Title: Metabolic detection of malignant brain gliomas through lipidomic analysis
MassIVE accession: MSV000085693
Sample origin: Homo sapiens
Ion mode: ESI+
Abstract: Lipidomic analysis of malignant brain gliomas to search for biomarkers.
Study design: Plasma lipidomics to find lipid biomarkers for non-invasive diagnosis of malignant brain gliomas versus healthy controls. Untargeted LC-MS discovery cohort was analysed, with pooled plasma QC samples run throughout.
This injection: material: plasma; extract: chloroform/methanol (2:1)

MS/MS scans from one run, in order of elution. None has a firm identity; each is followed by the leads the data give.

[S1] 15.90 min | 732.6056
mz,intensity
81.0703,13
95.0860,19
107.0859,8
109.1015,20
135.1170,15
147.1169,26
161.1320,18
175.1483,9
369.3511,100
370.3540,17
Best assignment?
By mass alone: 147.1169 C11H15+, 135.1170 C10H15+, 109.1015 C8H13+, 107.0859 C8H11+, 95.0860 C7H11+, 81.0703 C6H9+. Ranked ion formulas (unconfirmed): C52H78NO+ (score 0.08, explains 94%). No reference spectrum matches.

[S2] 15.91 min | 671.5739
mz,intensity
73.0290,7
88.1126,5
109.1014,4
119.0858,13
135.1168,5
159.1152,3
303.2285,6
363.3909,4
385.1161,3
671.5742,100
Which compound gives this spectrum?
C45H76NaO2+; most likely C45H76O2 as [M+Na]+. No structure assigned. Class: Steroids and steroid derivatives. A better scan would help confirm this.
Annotated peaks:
  73.0290 C3H5O2+
  109.1014 C8H13+
  119.0858 C9H11+
  135.1168 C10H15+
  303.2285 C18H32NaO2+
  671.5742 C45H76NaO2+ (precursor)

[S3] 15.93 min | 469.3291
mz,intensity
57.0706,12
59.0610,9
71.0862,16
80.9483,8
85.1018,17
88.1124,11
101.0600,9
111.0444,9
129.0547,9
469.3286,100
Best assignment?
Tentative composition C28H46NaO4+. Another ion of the same compound would help confirm this.
Annotated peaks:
  57.0706 C4H9+
  71.0862 C5H11+
  85.1018 C6H13+
  101.0600 C5H9O2+
  111.0444 C6H7O2+
  129.0547 C6H9O3+
  469.3286 C28H46NaO4+ (precursor)

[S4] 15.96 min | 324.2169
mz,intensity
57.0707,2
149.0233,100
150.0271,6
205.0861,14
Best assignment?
[M+NH4]+ of C18H26O4; a weak lead is 2-O-(3-methylbutyl) 1-O-pentyl benzene-1,2-dicarboxylate, CCCCCOC(=O)c1ccccc1C(=O)OCCC(C)C or something close to it. Class: Benzene and substituted derivatives.
Annotated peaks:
  149.0233 C8H5O3+

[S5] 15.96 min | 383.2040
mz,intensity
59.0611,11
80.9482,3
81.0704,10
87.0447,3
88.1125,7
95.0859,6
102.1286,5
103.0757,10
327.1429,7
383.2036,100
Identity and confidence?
Tentative composition C18H32NaO7+.
Annotated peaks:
  81.0704 C6H9+
  87.0447 C4H7O2+
  95.0859 C7H11+
  103.0757 C5H11O2+
  327.1429 C14H24NaO7+ (loss of C4H8)
  383.2036 C18H32NaO7+ (precursor)

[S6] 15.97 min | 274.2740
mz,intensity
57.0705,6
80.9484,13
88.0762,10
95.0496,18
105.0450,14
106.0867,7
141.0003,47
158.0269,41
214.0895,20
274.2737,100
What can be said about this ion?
Composition C16H36NO2+; not identified further. Much of the strong signal is not assigned to this ion.

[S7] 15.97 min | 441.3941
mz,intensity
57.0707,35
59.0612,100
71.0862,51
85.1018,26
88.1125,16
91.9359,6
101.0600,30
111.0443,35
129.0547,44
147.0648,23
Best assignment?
C27H53O4+; most likely C27H52O4 as [M+H]+. No structure assigned. Class: Fatty Acyls.
Ranked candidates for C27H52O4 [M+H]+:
  CCCCCCCCCCCCCOC(=O)CCCCC(=O)OCCCCCCCC (in silico) (14%)
  something else (86%)
Annotated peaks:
  57.0707 C4H9+
  71.0862 C5H11+
  85.1018 C6H13+
  101.0600 C5H9O2+
  111.0443 C6H7O2+
  129.0547 C6H9O3+
  147.0648 C6H11O4+

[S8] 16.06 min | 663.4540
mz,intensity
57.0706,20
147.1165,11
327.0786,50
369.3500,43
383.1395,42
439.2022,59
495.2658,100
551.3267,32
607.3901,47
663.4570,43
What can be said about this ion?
Likely Tris(2,4-di-tert-butylphenyl)phosphate, CC(C)(C)c1ccc(OP(=O)(Oc2ccc(C(C)(C)C)cc2C(C)(C)C)Oc2ccc(C(C)(C)C)cc2C(C)(C)C)c(C(C)(C)C)c1 or a close isomer (C42H63O4P, [M+H]+). Class: Organic phosphoric acids and derivatives.
Ranked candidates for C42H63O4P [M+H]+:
  Tris(2,4-di-tert-butylphenyl)phosphate, CC(C)(C)c1ccc(OP(=O)(Oc2ccc(C(C)(C)C)cc2C(C)(C)C)Oc2ccc(C(C)(C)C)cc2C(C)(C)C)c(C(C)(C)C)c1 (30%)
  tris(3,5-ditert-butylphenyl) phosphate, CC(C)(C)c1cc(OP(=O)(Oc2cc(C(C)(C)C)cc(C(C)(C)C)c2)Oc2cc(C(C)(C)C)cc(C(C)(C)C)c2)cc(C(C)(C)C)c1 (5%)
  tris[2-(2,4,4-trimethylpentan-2-yl)phenyl] phosphate, CC(C)(C)CC(C)(C)c1ccccc1OP(=O)(Oc1ccccc1C(C)(C)CC(C)(C)C)Oc1ccccc1C(C)(C)CC(C)(C)C (5%)
  something else (60%)
Annotated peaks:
  57.0706 C4H9+
  147.1165 C11H15+
  327.0786 C18H16O4P+
  369.3500 C27H45+
  383.1395 C22H24O4P+
  439.2022 C26H32O4P+
  495.2658 C30H40O4P+
  551.3267 C34H48O4P+
  607.3901 C38H56O4P+ (loss of C4H8)
  663.4570 C42H64O4P+ (precursor)

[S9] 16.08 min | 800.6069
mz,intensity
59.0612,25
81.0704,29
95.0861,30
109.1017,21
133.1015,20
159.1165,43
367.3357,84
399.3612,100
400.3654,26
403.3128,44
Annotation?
By mass alone: 133.1015 C10H13+, 109.1017 C8H13+, 95.0861 C7H11+, 81.0704 C6H9+, 59.0612 C2H7N2+. No confident formula. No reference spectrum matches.

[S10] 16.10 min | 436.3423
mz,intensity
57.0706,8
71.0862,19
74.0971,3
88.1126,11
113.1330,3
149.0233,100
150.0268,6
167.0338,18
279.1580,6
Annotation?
C26H46NO4+; most likely C26H42O4 as [M+NH4]+. No structure assigned. Class: Benzene and substituted derivatives.
Ranked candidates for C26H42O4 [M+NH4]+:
  Dinonyl phthalate, CCCCCCCCCOC(=O)c1ccccc1C(=O)OCCCCCCCCC (11%)
  Octyl decyl phthalate, CCCCCCCCCCOC(=O)c1ccccc1C(=O)OCCCCCCCC (5%)
  1-O-heptyl 2-O-undecyl benzene-1,2-dicarboxylate, CCCCCCCCCCCOC(=O)c1ccccc1C(=O)OCCCCCCC (4%)
  bis(2-ethylheptyl) benzene-1,2-dicarboxylate, CCCCCC(CC)COC(=O)c1ccccc1C(=O)OCC(CC)CCCCC (3%)
  something else (77%)
Annotated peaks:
  57.0706 C4H9+
  71.0862 C5H11+
  149.0233 C8H5O3+
  167.0338 C8H7O4+
  279.1580 C16H23O4+

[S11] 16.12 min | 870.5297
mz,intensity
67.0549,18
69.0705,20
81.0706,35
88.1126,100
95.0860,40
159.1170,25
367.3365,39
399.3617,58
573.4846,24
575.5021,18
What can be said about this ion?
By mass alone: 159.1170 C12H15+, 95.0860 C7H11+, 88.1126 C5H14N+, 81.0706 C6H9+, 69.0705 C5H9+, 67.0549 C5H7+. No confident formula. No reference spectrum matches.

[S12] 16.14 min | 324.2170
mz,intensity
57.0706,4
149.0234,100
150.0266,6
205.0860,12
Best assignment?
[M+NH4]+ of C18H26O4; a weak lead is 2-O-(3-methylbutyl) 1-O-pentyl benzene-1,2-dicarboxylate, CCCCCOC(=O)c1ccccc1C(=O)OCCC(C)C or something close to it. Class: Benzene and substituted derivatives.
Annotated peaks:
  149.0234 C8H5O3+

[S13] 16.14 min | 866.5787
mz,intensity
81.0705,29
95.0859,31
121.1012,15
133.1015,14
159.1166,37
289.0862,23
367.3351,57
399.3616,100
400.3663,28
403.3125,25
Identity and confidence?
By mass alone: 159.1166 C12H15+, 133.1015 C10H13+, 121.1012 C9H13+, 95.0859 C7H11+, 81.0705 C6H9+. No confident formula. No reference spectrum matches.

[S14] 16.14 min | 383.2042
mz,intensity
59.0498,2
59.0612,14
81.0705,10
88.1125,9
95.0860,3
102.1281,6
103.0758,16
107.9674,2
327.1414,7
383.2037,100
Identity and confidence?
[M+Na]+ of C18H32O7; best candidate, uncertain: Tributyl citrate, CCCCOC(=O)CC(O)(CC(=O)OCCCC)C(=O)OCCCC.
Ranked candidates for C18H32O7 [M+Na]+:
  Tributyl citrate, CCCCOC(=O)CC(O)(CC(=O)OCCCC)C(=O)OCCCC (69%)
  something else (31%)
Annotated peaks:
  59.0498 C3H7O+
  81.0705 C6H9+
  95.0860 C7H11+
  103.0758 C5H11O2+
  327.1414 C14H24NaO7+ (loss of C4H8)
  383.2037 C18H32NaO7+ (precursor)

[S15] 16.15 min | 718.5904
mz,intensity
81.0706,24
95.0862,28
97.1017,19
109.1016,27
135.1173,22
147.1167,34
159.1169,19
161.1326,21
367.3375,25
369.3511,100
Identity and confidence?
By mass alone: 161.1326 C12H17+, 159.1169 C12H15+, 147.1167 C11H15+, 135.1173 C10H15+, 109.1016 C8H13+, 97.1017 C7H13+, 95.0862 C7H11+, 81.0706 C6H9+. No confident formula. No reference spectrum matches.

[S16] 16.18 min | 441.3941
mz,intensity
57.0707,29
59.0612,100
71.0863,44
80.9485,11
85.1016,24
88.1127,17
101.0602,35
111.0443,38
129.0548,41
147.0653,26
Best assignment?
C27H53O4+; most likely C27H52O4 as [M+H]+. No structure assigned. Class: Fatty Acyls.
Ranked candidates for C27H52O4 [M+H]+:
  CCCCCCCCCCCCCOC(=O)CCCCC(=O)OCCCCCCCC (in silico) (14%)
  something else (86%)
Annotated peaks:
  57.0707 C4H9+
  71.0863 C5H11+
  85.1016 C6H13+
  101.0602 C5H9O2+
  111.0443 C6H7O2+
  129.0548 C6H9O3+
  147.0653 C6H11O4+

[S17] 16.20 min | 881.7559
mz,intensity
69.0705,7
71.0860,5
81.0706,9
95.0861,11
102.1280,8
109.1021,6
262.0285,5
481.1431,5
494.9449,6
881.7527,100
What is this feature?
C55H102NaO6+; most likely C55H102O6 as [M+Na]+. No structure assigned. Class: Glycerolipids. A better scan would help confirm this.
Annotated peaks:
  69.0705 C5H9+
  71.0860 C5H11+
  81.0706 C6H9+
  95.0861 C7H11+
  109.1021 C8H13+
  881.7527 C55H102NaO6+ (precursor)

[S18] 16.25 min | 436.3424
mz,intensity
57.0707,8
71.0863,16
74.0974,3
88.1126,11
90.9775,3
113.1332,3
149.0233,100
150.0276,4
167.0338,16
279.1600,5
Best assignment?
C26H46NO4+; most likely C26H42O4 as [M+NH4]+. No structure assigned. Class: Benzene and substituted derivatives.
Ranked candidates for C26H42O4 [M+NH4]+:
  Dinonyl phthalate, CCCCCCCCCOC(=O)c1ccccc1C(=O)OCCCCCCCCC (11%)
  Octyl decyl phthalate, CCCCCCCCCCOC(=O)c1ccccc1C(=O)OCCCCCCCC (5%)
  1-O-heptyl 2-O-undecyl benzene-1,2-dicarboxylate, CCCCCCCCCCCOC(=O)c1ccccc1C(=O)OCCCCCCC (4%)
  bis(2-ethylheptyl) benzene-1,2-dicarboxylate, CCCCCC(CC)COC(=O)c1ccccc1C(=O)OCC(CC)CCCCC (3%)
  something else (77%)
Annotated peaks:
  57.0707 C4H9+
  71.0863 C5H11+
  149.0233 C8H5O3+
  167.0338 C8H7O4+
  279.1600 C16H23O4+

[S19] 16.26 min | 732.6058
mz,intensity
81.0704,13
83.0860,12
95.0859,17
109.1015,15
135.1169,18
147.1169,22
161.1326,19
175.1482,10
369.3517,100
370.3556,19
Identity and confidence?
By mass alone: 161.1326 C12H17+, 147.1169 C11H15+, 135.1169 C10H15+, 109.1015 C8H13+, 95.0859 C7H11+, 83.0860 C6H11+, 81.0704 C6H9+. No confident formula. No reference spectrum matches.

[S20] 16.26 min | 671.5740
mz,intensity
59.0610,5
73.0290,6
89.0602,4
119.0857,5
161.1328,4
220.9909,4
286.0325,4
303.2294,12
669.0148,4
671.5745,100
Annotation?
A weak lead: CE 18:2, C45H76O2, [M+Na]+. A better scan would help confirm this.
Annotated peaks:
  73.0290 C3H5O2+
  119.0857 C9H11+
  161.1328 C12H17+
  303.2294 C18H32NaO2+
  671.5745 C45H76NaO2+ (precursor)

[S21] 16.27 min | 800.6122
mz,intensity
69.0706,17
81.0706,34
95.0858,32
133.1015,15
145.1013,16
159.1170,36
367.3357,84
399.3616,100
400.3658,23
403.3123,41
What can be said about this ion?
By mass alone: 159.1170 C12H15+, 145.1013 C11H13+, 133.1015 C10H13+, 95.0858 C7H11+, 81.0706 C6H9+, 69.0706 C5H9+. No confident formula. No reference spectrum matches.

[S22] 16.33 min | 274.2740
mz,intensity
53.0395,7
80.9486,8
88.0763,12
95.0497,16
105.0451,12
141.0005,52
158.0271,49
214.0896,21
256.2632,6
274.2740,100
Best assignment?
Composition C16H36NO2+; not identified further. Much of the strong signal is not assigned to this ion.

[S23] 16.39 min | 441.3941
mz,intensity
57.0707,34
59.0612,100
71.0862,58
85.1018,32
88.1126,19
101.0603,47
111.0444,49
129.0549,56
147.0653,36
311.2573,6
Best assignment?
C27H53O4+; most likely C27H52O4 as [M+H]+. No structure assigned. Class: Fatty Acyls.
Ranked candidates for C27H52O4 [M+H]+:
  CCCCCCCCCCCCCOC(=O)CCCCC(=O)OCCCCCCCC (in silico) (14%)
  something else (86%)
Annotated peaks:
  57.0707 C4H9+
  71.0862 C5H11+
  85.1018 C6H13+
  101.0603 C5H9O2+
  111.0444 C6H7O2+
  129.0549 C6H9O3+
  147.0653 C6H11O4+
  311.2573 C19H35O3+

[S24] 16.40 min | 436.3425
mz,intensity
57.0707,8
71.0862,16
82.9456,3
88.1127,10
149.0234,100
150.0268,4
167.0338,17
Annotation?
C26H46NO4+; most likely C26H42O4 as [M+NH4]+. No structure assigned. Class: Benzene and substituted derivatives.
Ranked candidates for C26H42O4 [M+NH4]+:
  Dinonyl phthalate, CCCCCCCCCOC(=O)c1ccccc1C(=O)OCCCCCCCCC (11%)
  Octyl decyl phthalate, CCCCCCCCCCOC(=O)c1ccccc1C(=O)OCCCCCCCC (5%)
  1-O-heptyl 2-O-undecyl benzene-1,2-dicarboxylate, CCCCCCCCCCCOC(=O)c1ccccc1C(=O)OCCCCCCC (4%)
  bis(2-ethylheptyl) benzene-1,2-dicarboxylate, CCCCCC(CC)COC(=O)c1ccccc1C(=O)OCC(CC)CCCCC (3%)
  something else (77%)
Annotated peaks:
  57.0707 C4H9+
  71.0862 C5H11+
  149.0234 C8H5O3+
  167.0338 C8H7O4+

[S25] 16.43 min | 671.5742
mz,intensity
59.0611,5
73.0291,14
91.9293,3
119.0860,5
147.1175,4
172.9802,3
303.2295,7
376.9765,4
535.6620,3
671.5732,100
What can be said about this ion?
Probably CE 18:2, C45H76O2, as [M+Na]+. Another ion of the same compound would help confirm this.
Annotated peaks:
  73.0291 C3H5O2+
  119.0860 C9H11+
  147.1175 C11H15+
  303.2295 C18H32NaO2+
  671.5732 C45H76NaO2+ (precursor)

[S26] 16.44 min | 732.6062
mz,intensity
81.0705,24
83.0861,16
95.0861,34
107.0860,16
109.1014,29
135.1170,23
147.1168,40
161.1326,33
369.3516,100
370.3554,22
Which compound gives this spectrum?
By mass alone: 161.1326 C12H17+, 147.1168 C11H15+, 135.1170 C10H15+, 109.1014 C8H13+, 107.0860 C8H11+, 95.0861 C7H11+, 83.0861 C6H11+, 81.0705 C6H9+. Ranked ion formulas (unconfirmed): C52H78NO+ (score 0.10, explains 95%). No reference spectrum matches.

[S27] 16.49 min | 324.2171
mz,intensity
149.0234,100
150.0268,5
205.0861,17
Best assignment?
[M+NH4]+ of C18H26O4; a weak lead is 2-O-(3-methylbutyl) 1-O-pentyl benzene-1,2-dicarboxylate, CCCCCOC(=O)c1ccccc1C(=O)OCCC(C)C or something close to it. Class: Benzene and substituted derivatives.
Annotated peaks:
  149.0234 C8H5O3+

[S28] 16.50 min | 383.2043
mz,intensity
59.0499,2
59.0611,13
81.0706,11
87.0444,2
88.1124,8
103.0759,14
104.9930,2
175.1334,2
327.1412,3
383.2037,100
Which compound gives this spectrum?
[M+Na]+ of C18H32O7; best candidate, uncertain: Tributyl citrate, CCCCOC(=O)CC(O)(CC(=O)OCCCC)C(=O)OCCCC.
Ranked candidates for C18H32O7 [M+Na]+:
  Tributyl citrate, CCCCOC(=O)CC(O)(CC(=O)OCCCC)C(=O)OCCCC (69%)
  something else (31%)
Annotated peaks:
  59.0499 C3H7O+
  81.0706 C6H9+
  87.0444 C4H7O2+
  103.0759 C5H11O2+
  175.1334 C9H19O3+
  327.1412 C14H24NaO7+ (loss of C4H8)
  383.2037 C18H32NaO7+ (precursor)

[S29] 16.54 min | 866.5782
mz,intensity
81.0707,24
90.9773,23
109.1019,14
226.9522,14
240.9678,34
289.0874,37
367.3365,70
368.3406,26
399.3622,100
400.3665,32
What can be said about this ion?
By mass alone: 109.1019 C8H13+, 81.0707 C6H9+. No confident formula. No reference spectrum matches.

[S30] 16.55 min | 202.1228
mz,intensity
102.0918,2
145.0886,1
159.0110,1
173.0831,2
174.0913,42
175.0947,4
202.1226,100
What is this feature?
[M+H]+ of C13H15NO; best candidate, uncertain: 6-ethoxy-2,4-dimethylquinoline, CCOc1ccc2nc(C)cc(C)c2c1.
Ranked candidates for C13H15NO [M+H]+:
  6-ethoxy-2,4-dimethylquinoline, CCOc1ccc2nc(C)cc(C)c2c1 (66%)
  something else (34%)
Annotated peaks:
  174.0913 C11H12NO+ (loss of C2H4)
  202.1226 C13H16NO+ (precursor)

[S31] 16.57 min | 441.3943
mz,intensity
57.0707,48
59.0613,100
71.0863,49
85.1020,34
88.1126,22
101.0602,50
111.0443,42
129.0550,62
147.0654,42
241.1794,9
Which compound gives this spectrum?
C27H53O4+; most likely C27H52O4 as [M+H]+. No structure assigned. Class: Fatty Acyls.
Ranked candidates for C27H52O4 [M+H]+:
  CCCCCCCCCCCCCOC(=O)CCCCC(=O)OCCCCCCCC (in silico) (14%)
  something else (86%)
Annotated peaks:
  57.0707 C4H9+
  71.0863 C5H11+
  85.1020 C6H13+
  101.0602 C5H9O2+
  111.0443 C6H7O2+
  129.0550 C6H9O3+
  147.0654 C6H11O4+
  241.1794 C14H25O3+

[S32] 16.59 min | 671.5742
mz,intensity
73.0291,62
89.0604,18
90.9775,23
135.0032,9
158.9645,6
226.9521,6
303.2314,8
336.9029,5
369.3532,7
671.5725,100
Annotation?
Probably CE 18:2, C45H76O2, as [M+Na]+.
Annotated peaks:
  73.0291 C3H5O2+
  369.3532 C27H45+
  671.5725 C45H76NaO2+ (precursor)

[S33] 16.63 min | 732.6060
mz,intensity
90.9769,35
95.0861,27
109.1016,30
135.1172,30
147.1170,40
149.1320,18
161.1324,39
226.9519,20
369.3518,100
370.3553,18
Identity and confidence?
By mass alone: 161.1324 C12H17+, 147.1170 C11H15+, 135.1172 C10H15+, 109.1016 C8H13+, 95.0861 C7H11+. No confident formula. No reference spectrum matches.

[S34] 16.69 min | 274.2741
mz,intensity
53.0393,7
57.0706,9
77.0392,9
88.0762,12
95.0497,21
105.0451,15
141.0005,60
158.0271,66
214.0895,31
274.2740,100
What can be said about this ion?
Composition C16H36NO2+; not identified further. Much of the strong signal is not assigned to this ion.
